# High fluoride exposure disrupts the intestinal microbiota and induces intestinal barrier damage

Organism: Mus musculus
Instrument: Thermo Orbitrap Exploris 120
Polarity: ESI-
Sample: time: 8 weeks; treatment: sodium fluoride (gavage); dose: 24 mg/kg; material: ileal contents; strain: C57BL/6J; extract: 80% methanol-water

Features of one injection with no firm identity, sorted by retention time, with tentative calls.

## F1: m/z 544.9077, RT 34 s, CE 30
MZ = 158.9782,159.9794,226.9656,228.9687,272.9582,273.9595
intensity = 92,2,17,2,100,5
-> Likely inorganic or metal-containing ion. Confidence 0.80.

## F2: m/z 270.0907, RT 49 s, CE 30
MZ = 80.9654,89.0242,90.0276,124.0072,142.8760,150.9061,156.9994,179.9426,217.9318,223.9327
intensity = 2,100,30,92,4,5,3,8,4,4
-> Tentative composition C9H17O9-. What was isolated is the M+1 isotope of that ion.

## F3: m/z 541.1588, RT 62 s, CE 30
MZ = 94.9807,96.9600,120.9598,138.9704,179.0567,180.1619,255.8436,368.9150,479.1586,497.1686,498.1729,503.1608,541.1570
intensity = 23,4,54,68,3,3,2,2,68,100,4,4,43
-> Precursor loses CO2 to 497.1686. Candidate ion formulas, none certain: C21H33O14S- (score 0.36, explains 79%). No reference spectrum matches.

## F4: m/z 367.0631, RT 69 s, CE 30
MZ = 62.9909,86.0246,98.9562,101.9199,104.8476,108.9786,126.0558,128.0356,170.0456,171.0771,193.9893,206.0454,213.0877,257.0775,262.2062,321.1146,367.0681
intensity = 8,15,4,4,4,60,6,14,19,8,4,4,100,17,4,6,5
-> Candidate ion formulas, none certain: C12H19N2O7S2- (score 0.75, explains 72%). Top candidate: [M-H]- of C12H20N2O7S2. If C12H19N2O7S2-: fragments: 213.0877 C9H13N2O4-, 206.0454 C10H8NO4-, 171.0771 C7H11N2O3-, 170.0456 C7H8NO4-, 128.0356 C5H6NO3-, 126.0558 C6H8NO2-, 86.0246 C3H4NO2-, 62.9909 CH3OS-. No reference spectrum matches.

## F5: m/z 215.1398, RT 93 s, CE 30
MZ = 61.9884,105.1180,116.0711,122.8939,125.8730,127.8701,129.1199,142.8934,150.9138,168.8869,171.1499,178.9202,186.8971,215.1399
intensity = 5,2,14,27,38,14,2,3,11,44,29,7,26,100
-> The ion is C10H19N2O3-. Some main peaks are unassigned, so the spectrum may be mixed. The spectrum may be mixed.

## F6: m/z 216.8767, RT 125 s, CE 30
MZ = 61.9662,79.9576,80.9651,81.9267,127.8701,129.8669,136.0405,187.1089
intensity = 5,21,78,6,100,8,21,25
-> Likely inorganic or metal-containing ion. Confidence 0.65.

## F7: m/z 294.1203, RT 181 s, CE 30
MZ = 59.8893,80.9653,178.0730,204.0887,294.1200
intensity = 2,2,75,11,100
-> Tentatively N2-Ethyl-deoxyguanosine, CCNc1nc2c(ncn2C2CC(O)C(CO)O2)c(=O)[nH]1 or a related isomer (C12H17N5O4, [M-H]-). Confidence 0.67.
Fragment ions: 178.0730 C7H8N5O- (C5H8O3 lost); 204.0887 C9H10N5O- (C3H6O3 lost); 294.1200 C12H16N5O4- (precursor)
Structure candidates for C12H17N5O4 [M-H]-, most likely first: OCCNc1ncnc2c1ncn2C1CC(O)C(CO)O1: 14%; N2-Ethyl-deoxyguanosine, CCNc1nc2c(ncn2C2CC(O)C(CO)O2)c(=O)[nH]1: 5%; CN(C)c1nc2c(ncn2C2CC(O)C(CO)O2)c(=O)[nH]1: 3%; CN(C)c1nc(=O)[nH]c2c1ncn2C1CC(O)C(CO)O1: 3%; other: 75%

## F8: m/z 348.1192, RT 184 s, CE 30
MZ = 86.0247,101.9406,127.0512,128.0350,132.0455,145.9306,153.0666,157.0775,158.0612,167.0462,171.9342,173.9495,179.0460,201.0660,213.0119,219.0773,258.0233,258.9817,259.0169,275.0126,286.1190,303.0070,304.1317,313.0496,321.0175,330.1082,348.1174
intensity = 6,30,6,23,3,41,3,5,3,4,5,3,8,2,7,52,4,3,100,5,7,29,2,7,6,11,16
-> The ion is C16H18N3O6-. A better scan would help confirm this. Some main peaks are unassigned, so the spectrum may be mixed.

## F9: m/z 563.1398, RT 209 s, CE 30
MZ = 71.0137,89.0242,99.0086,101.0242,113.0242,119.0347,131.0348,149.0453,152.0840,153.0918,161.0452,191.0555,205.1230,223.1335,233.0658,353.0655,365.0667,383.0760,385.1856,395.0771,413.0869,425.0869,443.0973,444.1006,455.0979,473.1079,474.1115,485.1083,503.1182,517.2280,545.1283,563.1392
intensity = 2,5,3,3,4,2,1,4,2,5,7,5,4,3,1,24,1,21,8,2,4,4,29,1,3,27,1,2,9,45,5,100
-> The ion is C26H27O14-. Confidence 1.00. The spectrum may be mixed.
Fragment ions: 71.0137 C3H3O2-; 89.0242 C3H5O3-; 99.0086 C4H3O3-; 101.0242 C4H5O3-; 113.0242 C5H5O3-; 119.0347 C4H7O4-; 149.0453 C5H9O5-; 153.0918 C9H13O2-; 161.0452 C6H9O5-; 191.0555 C7H11O6-; 205.1230 C13H17O2-; 223.1335 C13H19O3-; 353.0655 C19H13O7-; 383.0760 C20H15O8- (C6H12O6 lost); 413.0869 C21H17O9- (C5H10O5 lost); 425.0869 C22H17O9- (C4H10O5 lost); 443.0973 C22H19O10- (C4H8O4 lost); 455.0979 C23H19O10- (C3H8O4 lost); 473.1079 C23H21O11- (C3H6O3 lost); 485.1083 C24H21O11- (C2H6O3 lost); 503.1182 C24H23O12- (C2H4O2 lost); 545.1283 C26H25O13- (H2O lost); 563.1392 C26H27O14- (precursor)

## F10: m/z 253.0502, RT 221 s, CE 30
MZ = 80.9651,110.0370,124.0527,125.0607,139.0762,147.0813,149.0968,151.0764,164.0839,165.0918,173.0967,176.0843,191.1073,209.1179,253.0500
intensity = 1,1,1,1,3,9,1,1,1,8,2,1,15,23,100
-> Likely inorganic or metal-containing ion. A better scan would help confirm this. Confidence 0.78. The spectrum may be mixed.

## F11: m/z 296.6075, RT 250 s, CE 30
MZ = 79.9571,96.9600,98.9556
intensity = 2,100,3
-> Likely inorganic or metal-containing ion. Confidence 0.65. The spectrum may be mixed.

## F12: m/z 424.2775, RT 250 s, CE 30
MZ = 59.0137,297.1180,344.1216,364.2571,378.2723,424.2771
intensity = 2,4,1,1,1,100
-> The ion is C24H39O6-. What was isolated is the M+1 isotope of that ion.

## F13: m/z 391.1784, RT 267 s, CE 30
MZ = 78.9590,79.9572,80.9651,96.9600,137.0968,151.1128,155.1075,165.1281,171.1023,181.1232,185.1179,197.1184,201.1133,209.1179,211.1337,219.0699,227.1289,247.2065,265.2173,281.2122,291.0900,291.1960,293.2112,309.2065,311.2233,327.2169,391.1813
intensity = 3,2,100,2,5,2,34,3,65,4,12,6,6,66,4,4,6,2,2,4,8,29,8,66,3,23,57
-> Candidate ion formulas, none certain: C18H31O7S- (score 0.64, explains 95%). Top candidate: [M-H]- of C18H32O7S. If C18H31O7S-: fragment formulas: 327.2169 C18H31O5-, 309.2065 C18H29O4-, 293.2112 C18H29O3-, 291.1960 C18H27O3-, 291.0900 C12H19O6S-, 227.1289 C12H19O4-, 219.0699 C9H15O4S-, 209.1179 C12H17O3-, 201.1133 C10H17O4-, 197.1184 C11H17O3-, 185.1179 C10H17O3-, 181.1232 C11H17O2-, 171.1023 C9H15O3-, 155.1075 C9H15O2-, 137.0968 C9H13O-, 80.9651 HO3S-. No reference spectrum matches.

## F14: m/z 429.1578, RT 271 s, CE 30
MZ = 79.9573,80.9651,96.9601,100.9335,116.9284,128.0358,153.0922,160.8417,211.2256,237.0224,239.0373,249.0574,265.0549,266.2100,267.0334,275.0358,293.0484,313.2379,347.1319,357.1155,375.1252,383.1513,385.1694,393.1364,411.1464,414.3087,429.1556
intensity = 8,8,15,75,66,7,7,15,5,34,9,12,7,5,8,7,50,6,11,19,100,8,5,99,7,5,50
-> Precursor loses 2 H2O to 393.1364, 3 H2O to 375.1252. Formula: undetermined. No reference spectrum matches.

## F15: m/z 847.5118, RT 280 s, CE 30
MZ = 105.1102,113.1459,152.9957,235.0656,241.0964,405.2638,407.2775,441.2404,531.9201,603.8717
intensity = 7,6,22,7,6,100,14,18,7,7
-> Tentative composition C48H76ClO10-. Another ion of the same compound would help confirm this. Confidence 0.86.
Fragment ions: 152.9957 C4H6ClO4-; 405.2638 C24H37O5-; 441.2404 C24H38ClO5-
